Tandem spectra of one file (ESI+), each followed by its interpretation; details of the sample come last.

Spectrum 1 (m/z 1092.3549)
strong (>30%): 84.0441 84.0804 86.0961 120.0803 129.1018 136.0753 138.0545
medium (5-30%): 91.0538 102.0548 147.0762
Low-mass fragments fit 147.0762 C5H11N2O3+, 138.0545 C7H8NO2+, 136.0753 C8H10NO+, 129.1018 C6H13N2O+, 120.0803 C8H10N+, 102.0548 C4H8NO2+, 91.0538 C7H7+, 86.0961 C5H12N+, 84.0804 C5H10N+, 84.0441 C4H6NO+. tR 8.2 min. Collision energy 35.

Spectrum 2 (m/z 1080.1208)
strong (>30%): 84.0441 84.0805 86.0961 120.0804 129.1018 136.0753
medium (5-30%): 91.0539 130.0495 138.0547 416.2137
Low-mass fragments fit 138.0547 C7H8NO2+, 136.0753 C8H10NO+, 130.0495 C5H8NO3+, 129.1018 C6H13N2O+, 120.0804 C8H10N+, 91.0539 C7H7+, 86.0961 C5H12N+, 84.0805 C5H10N+, 84.0441 C4H6NO+. The spectrum may be mixed. tR 8.0 min. Collision energy 35.

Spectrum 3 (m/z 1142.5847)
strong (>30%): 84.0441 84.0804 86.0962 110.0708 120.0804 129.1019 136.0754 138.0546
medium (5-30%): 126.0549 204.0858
Low-mass fragments fit 138.0546 C7H8NO2+, 136.0754 C8H10NO+, 129.1019 C6H13N2O+, 126.0549 C6H8NO2+, 120.0804 C8H10N+, 110.0708 C5H8N3+, 86.0962 C5H12N+, 84.0804 C5H10N+, 84.0441 C4H6NO+. tR 8.0 min. Collision energy 35.

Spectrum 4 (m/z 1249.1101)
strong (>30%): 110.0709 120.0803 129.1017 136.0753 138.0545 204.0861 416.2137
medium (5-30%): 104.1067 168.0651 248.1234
Low-mass fragments fit 168.0651 C8H10NO3+, 138.0545 C7H8NO2+, 136.0753 C8H10NO+, 129.1017 C6H13N2O+, 120.0803 C8H10N+, 110.0709 C5H8N3+, 104.1067 C5H14NO+. tR 8.4 min. Collision energy 35.

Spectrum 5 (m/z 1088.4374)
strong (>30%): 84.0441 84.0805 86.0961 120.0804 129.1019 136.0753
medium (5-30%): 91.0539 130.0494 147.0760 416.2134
Low-mass fragments fit 147.0760 C5H11N2O3+, 136.0753 C8H10NO+, 130.0494 C5H8NO3+, 129.1019 C6H13N2O+, 120.0804 C8H10N+, 91.0539 C7H7+, 86.0961 C5H12N+, 84.0805 C5H10N+, 84.0441 C4H6NO+. The spectrum may be mixed. tR 8.0 min. Collision energy 35.

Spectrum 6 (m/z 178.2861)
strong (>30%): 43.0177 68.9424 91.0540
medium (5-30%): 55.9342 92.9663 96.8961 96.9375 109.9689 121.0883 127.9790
Unassigned. The spectrum may be mixed. tR 9.4 min. Collision energy 35.

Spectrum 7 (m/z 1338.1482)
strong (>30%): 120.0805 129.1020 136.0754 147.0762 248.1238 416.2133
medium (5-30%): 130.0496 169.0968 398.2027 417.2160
Low-mass fragments fit 169.0968 C8H13N2O2+, 147.0762 C5H11N2O3+, 136.0754 C8H10NO+, 130.0496 C5H8NO3+, 129.1020 C6H13N2O+, 120.0805 C8H10N+. tR 8.2 min. Collision energy 35.

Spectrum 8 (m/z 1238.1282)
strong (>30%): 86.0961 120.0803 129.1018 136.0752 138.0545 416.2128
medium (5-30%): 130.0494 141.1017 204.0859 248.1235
Low-mass fragments fit 141.1017 C7H13N2O+, 138.0545 C7H8NO2+, 136.0752 C8H10NO+, 130.0494 C5H8NO3+, 129.1018 C6H13N2O+, 120.0803 C8H10N+, 86.0961 C5H12N+. tR 8.0 min. Collision energy 35.

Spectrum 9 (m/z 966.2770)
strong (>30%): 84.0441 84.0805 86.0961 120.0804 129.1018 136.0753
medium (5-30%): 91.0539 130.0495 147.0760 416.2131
Low-mass fragments fit 147.0760 C5H11N2O3+, 136.0753 C8H10NO+, 130.0495 C5H8NO3+, 129.1018 C6H13N2O+, 120.0804 C8H10N+, 91.0539 C7H7+, 86.0961 C5H12N+, 84.0805 C5H10N+, 84.0441 C4H6NO+. The spectrum may be mixed. tR 8.1 min. Collision energy 35.

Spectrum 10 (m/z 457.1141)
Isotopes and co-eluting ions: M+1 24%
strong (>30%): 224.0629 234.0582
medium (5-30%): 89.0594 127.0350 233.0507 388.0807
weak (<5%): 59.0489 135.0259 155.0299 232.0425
Ion C22H19F2N4O3S+, likely [M+H]+ of C22H18F2N4O3S; structure open. Likely class: Benzene and substituted derivatives. tR 8.9 min. Collision energy 35.
Ranked candidates for C22H18F2N4O3S [M+H]+: CC(c1nc(-c2ccc(C(=O)O)cc2)cs1)C(O)(Cn1cncn1)c1cc(F)ccc1F 0.48; none of these 0.52
Peak assignments: 388.0807 C20H16F2NO3S+ (loss of C2H3N3); 224.0629 C10H8F2N3O+; 127.0350 C7H5F2+

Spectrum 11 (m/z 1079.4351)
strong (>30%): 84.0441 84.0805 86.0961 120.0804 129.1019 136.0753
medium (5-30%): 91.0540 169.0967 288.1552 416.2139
Low-mass fragments fit 169.0967 C8H13N2O2+, 136.0753 C8H10NO+, 129.1019 C6H13N2O+, 120.0804 C8H10N+, 91.0540 C7H7+, 86.0961 C5H12N+, 84.0805 C5H10N+, 84.0441 C4H6NO+. The spectrum may be mixed. tR 8.1 min. Collision energy 35.

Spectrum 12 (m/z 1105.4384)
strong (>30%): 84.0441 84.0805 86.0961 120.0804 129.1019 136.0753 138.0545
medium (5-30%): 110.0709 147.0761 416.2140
Low-mass fragments fit 147.0761 C5H11N2O3+, 138.0545 C7H8NO2+, 136.0753 C8H10NO+, 129.1019 C6H13N2O+, 120.0804 C8H10N+, 110.0709 C5H8N3+, 86.0961 C5H12N+, 84.0805 C5H10N+, 84.0441 C4H6NO+. The spectrum may be mixed. tR 8.0 min. Collision energy 35.

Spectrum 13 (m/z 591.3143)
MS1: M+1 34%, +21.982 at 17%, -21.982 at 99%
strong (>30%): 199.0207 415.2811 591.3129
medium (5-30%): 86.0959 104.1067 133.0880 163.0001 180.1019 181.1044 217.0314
Precursor loses C6H8O6 to 415.2811. Low-mass fragments fit 104.1067 C5H14NO+, 86.0959 C5H12N+. tR 8.7 min. Collision energy 35.

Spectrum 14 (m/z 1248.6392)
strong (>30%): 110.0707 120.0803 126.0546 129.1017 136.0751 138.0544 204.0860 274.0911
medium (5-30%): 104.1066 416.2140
Low-mass fragments fit 138.0544 C7H8NO2+, 136.0751 C8H10NO+, 129.1017 C6H13N2O+, 126.0546 C6H8NO2+, 120.0803 C8H10N+, 110.0707 C5H8N3+, 104.1066 C5H14NO+. tR 8.5 min. Collision energy 35.

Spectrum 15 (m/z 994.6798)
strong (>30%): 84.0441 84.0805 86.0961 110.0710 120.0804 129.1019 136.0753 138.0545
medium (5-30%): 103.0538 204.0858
Low-mass fragments fit 138.0545 C7H8NO2+, 136.0753 C8H10NO+, 129.1019 C6H13N2O+, 120.0804 C8H10N+, 110.0710 C5H8N3+, 103.0538 C8H7+, 86.0961 C5H12N+, 84.0805 C5H10N+, 84.0441 C4H6NO+. tR 8.0 min. Collision energy 35.

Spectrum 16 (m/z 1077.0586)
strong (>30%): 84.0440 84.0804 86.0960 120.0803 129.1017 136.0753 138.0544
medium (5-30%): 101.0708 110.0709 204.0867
Low-mass fragments fit 138.0544 C7H8NO2+, 136.0753 C8H10NO+, 129.1017 C6H13N2O+, 120.0803 C8H10N+, 110.0709 C5H8N3+, 101.0708 C4H9N2O+, 86.0960 C5H12N+, 84.0804 C5H10N+, 84.0440 C4H6NO+. tR 8.0 min. Collision energy 35.

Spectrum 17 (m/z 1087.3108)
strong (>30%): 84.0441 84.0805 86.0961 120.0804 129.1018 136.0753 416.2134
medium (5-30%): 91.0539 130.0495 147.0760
Low-mass fragments fit 147.0760 C5H11N2O3+, 136.0753 C8H10NO+, 130.0495 C5H8NO3+, 129.1018 C6H13N2O+, 120.0804 C8H10N+, 91.0539 C7H7+, 86.0961 C5H12N+, 84.0805 C5H10N+, 84.0441 C4H6NO+. The spectrum may be mixed. tR 8.2 min. Collision energy 35.

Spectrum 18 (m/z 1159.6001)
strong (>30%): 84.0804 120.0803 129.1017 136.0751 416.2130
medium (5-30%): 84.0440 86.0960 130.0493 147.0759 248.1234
Low-mass fragments fit 147.0759 C5H11N2O3+, 136.0751 C8H10NO+, 130.0493 C5H8NO3+, 129.1017 C6H13N2O+, 120.0803 C8H10N+, 86.0960 C5H12N+, 84.0804 C5H10N+, 84.0440 C4H6NO+. The spectrum may be mixed. tR 8.3 min. Collision energy 35.

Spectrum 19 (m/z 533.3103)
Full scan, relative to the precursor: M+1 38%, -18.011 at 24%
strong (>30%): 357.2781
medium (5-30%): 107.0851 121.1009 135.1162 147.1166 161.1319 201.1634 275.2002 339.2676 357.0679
Ion C30H45O8+, likely [M+H-2H2O]+ of C30H48O10; structure open. Likely class: Steroids and steroid derivatives. tR 8.7 min. Collision energy 35.
Peak assignments: 357.2781 C24H37O2+; 339.2676 C24H35O+; 275.2002 C18H27O2+; 201.1634 C15H21+; 161.1319 C12H17+; 147.1166 C11H15+; 135.1162 C10H15+; 121.1009 C9H13+; 107.0851 C8H11+

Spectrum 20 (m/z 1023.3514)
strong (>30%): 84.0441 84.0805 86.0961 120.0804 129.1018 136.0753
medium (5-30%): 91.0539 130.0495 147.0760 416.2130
Low-mass fragments fit 147.0760 C5H11N2O3+, 136.0753 C8H10NO+, 130.0495 C5H8NO3+, 129.1018 C6H13N2O+, 120.0804 C8H10N+, 91.0539 C7H7+, 86.0961 C5H12N+, 84.0805 C5H10N+, 84.0441 C4H6NO+. The spectrum may be mixed. tR 8.3 min. Collision energy 35.

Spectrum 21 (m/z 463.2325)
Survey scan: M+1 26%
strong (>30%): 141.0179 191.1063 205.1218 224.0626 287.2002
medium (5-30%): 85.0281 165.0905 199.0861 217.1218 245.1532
Ion formula C25H35O8+; adduct and structure open. tR 9.0 min. Collision energy 35.
Peak assignments: 287.2002 C19H27O2+; 245.1532 C16H21O2+; 217.1218 C14H17O2+; 205.1218 C13H17O2+; 191.1063 C12H15O2+; 165.0905 C10H13O2+; 141.0179 C6H5O4+; 85.0281 C4H5O2+

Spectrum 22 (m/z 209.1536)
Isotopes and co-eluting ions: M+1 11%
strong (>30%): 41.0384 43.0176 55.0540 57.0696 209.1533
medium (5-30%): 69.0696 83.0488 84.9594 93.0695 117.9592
Ion C13H21O2+, likely [M+H]+ of C13H20O2; structure open. tR 9.0 min. Collision energy 35.
Peak assignments: 209.1533 C13H21O2+ precursor; 93.0695 C7H9+; 83.0488 C5H7O+; 69.0696 C5H9+; 57.0696 C4H9+; 55.0540 C4H7+; 43.0176 C2H3O+; 41.0384 C3H5+

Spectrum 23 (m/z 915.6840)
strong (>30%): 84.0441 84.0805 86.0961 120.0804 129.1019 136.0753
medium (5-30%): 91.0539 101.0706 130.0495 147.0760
Low-mass fragments fit 147.0760 C5H11N2O3+, 136.0753 C8H10NO+, 130.0495 C5H8NO3+, 129.1019 C6H13N2O+, 120.0804 C8H10N+, 101.0706 C4H9N2O+, 91.0539 C7H7+, 86.0961 C5H12N+, 84.0805 C5H10N+, 84.0441 C4H6NO+. The spectrum may be mixed. tR 8.1 min. Collision energy 35.

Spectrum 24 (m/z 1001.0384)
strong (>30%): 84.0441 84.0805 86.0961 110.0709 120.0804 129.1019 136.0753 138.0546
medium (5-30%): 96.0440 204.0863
Low-mass fragments fit 138.0546 C7H8NO2+, 136.0753 C8H10NO+, 129.1019 C6H13N2O+, 120.0804 C8H10N+, 110.0709 C5H8N3+, 96.0440 C5H6NO+, 86.0961 C5H12N+, 84.0805 C5H10N+, 84.0441 C4H6NO+. tR 8.0 min. Collision energy 35.

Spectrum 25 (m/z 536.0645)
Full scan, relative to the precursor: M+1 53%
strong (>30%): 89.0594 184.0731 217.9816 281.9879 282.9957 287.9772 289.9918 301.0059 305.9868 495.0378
Low-mass fragments fit 89.0594 C4H9O2+. tR 9.4 min. Collision energy 35.

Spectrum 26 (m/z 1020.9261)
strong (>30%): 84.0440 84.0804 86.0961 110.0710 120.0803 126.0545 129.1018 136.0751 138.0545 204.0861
Low-mass fragments fit 138.0545 C7H8NO2+, 136.0751 C8H10NO+, 129.1018 C6H13N2O+, 126.0545 C6H8NO2+, 120.0803 C8H10N+, 110.0710 C5H8N3+, 86.0961 C5H12N+, 84.0804 C5H10N+, 84.0440 C4H6NO+. tR 8.5 min. Collision energy 35.

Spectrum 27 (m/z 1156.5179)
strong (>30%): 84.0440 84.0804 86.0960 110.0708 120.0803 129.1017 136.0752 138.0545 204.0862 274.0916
Low-mass fragments fit 138.0545 C7H8NO2+, 136.0752 C8H10NO+, 129.1017 C6H13N2O+, 120.0803 C8H10N+, 110.0708 C5H8N3+, 86.0960 C5H12N+, 84.0804 C5H10N+, 84.0440 C4H6NO+. tR 8.4 min. Collision energy 35.

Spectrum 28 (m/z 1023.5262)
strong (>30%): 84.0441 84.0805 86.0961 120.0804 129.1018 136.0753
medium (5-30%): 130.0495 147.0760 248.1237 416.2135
Low-mass fragments fit 147.0760 C5H11N2O3+, 136.0753 C8H10NO+, 130.0495 C5H8NO3+, 129.1018 C6H13N2O+, 120.0804 C8H10N+, 86.0961 C5H12N+, 84.0805 C5H10N+, 84.0441 C4H6NO+. The spectrum may be mixed. tR 8.4 min. Collision energy 35.

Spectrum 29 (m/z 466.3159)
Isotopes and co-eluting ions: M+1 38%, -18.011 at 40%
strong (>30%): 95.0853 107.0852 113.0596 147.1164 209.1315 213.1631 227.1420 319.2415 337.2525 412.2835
[M+H]+ of C26H43NO6, probably glycocholic acid, CC(CCC(=O)NCC(=O)O)C1CCC2C3C(O)CC4CC(O)CCC4(C)C3CC(O)C12C. Likely class: Steroids and steroid derivatives. tR 8.3 min. Collision energy 35.
Ranked candidates for C26H43NO6 [M+H]+: glycocholic acid, CC(CCC(=O)NCC(=O)O)C1CCC2C3C(O)CC4CC(O)CCC4(C)C3CC(O)C12C 0.82; glycohyocholic acid, CC(CCC(=O)NCC(=O)O)C1CCC2C3C(O)C(O)C4CC(O)CCC4(C)C3CCC12C 0.04; none of these 0.14
Peak assignments: 412.2835 C26H38NO3+ (loss of 3 H2O); 337.2525 C24H33O+; 319.2415 C24H31+; 227.1420 C16H19O+; 213.1631 C16H21+; 209.1315 C16H17+; 147.1164 C11H15+; 113.0596 C6H9O2+; 107.0852 C8H11+; 95.0853 C7H11+

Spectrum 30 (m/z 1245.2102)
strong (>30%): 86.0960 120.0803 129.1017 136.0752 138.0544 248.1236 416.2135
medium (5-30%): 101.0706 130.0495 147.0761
Low-mass fragments fit 147.0761 C5H11N2O3+, 138.0544 C7H8NO2+, 136.0752 C8H10NO+, 130.0495 C5H8NO3+, 129.1017 C6H13N2O+, 120.0803 C8H10N+, 101.0706 C4H9N2O+, 86.0960 C5H12N+. tR 8.4 min. Collision energy 35.

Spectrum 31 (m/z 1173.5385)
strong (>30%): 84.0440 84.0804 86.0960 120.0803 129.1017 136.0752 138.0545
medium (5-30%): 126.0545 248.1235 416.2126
Low-mass fragments fit 138.0545 C7H8NO2+, 136.0752 C8H10NO+, 129.1017 C6H13N2O+, 126.0545 C6H8NO2+, 120.0803 C8H10N+, 86.0960 C5H12N+, 84.0804 C5H10N+, 84.0440 C4H6NO+. tR 8.0 min. Collision energy 35.

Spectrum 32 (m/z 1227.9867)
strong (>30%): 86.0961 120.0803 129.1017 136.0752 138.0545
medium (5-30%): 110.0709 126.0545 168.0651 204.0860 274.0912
Low-mass fragments fit 168.0651 C8H10NO3+, 138.0545 C7H8NO2+, 136.0752 C8H10NO+, 129.1017 C6H13N2O+, 126.0545 C6H8NO2+, 120.0803 C8H10N+, 110.0709 C5H8N3+, 86.0961 C5H12N+. tR 8.0 min. Collision energy 35.

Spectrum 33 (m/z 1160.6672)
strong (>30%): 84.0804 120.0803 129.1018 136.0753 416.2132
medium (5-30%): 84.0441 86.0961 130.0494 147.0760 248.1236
Low-mass fragments fit 147.0760 C5H11N2O3+, 136.0753 C8H10NO+, 130.0494 C5H8NO3+, 129.1018 C6H13N2O+, 120.0803 C8H10N+, 86.0961 C5H12N+, 84.0804 C5H10N+, 84.0441 C4H6NO+. The spectrum may be mixed. tR 8.0 min. Collision energy 35.

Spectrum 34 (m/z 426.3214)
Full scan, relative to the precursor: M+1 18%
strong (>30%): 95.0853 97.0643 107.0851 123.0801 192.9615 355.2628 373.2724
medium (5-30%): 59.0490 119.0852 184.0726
[M+NH4]+ of C24H40O5; probably cholic acid, CC(CCC(=O)O)C1CCC2C3C(O)CC4CC(O)CCC4(C)C3CC(O)C12C or a near isomer. Likely class: Steroids and steroid derivatives. tR 8.8 min. Collision energy 35.
Ranked candidates for C24H40O5 [M+NH4]+: 3alpha,11beta,12beta-Trihydroxy-5beta-cholan-24-oic Acid, CC(CCC(=O)O)C1CCC2C3CCC4CC(O)CCC4(C)C3C(O)C(O)C12C 0.07; CC(CCC(=O)O)C1C(O)CC2C3C(O)CC4CCCCC4(C)C3CC(O)C21C 0.06; cholic acid, CC(CCC(=O)O)C1CCC2C3C(O)CC4CC(O)CCC4(C)C3CC(O)C12C 0.06; avicholic acid, CC(CCC(=O)O)C1C(O)CC2C3C(O)CC4CC(O)CCC4(C)C3CCC21C 0.05; 3a,7a,14a-(OH)3-5b-cholanic acid, CC(CCC(=O)O)C1CCC2(O)C3C(O)CC4CC(O)CCC4(C)C3CCC12C 0.04; none of these 0.72
Peak assignments: 373.2724 C24H37O3+ (loss of 2 H2O + NH3); 355.2628 C24H35O2+ (loss of H9NO3); 184.0726 C9H12O4+•; 123.0801 C8H11O+; 119.0852 C9H11+; 107.0851 C8H11+; 97.0643 C6H9O+; 95.0853 C7H11+; 59.0490 C3H7O+

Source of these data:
Source: Homo sapiens
Mass spectrometer: Thermo Orbitrap Fusion Lumos Tribrid
Method: reversed-phase positive
Time: day 28 after CAR T infusion
Treatment: CD19 CAR T cell therapy
Material: bone marrow serum
Clinical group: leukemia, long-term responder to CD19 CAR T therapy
Sample metadata: outcome: Long-term responders
Title: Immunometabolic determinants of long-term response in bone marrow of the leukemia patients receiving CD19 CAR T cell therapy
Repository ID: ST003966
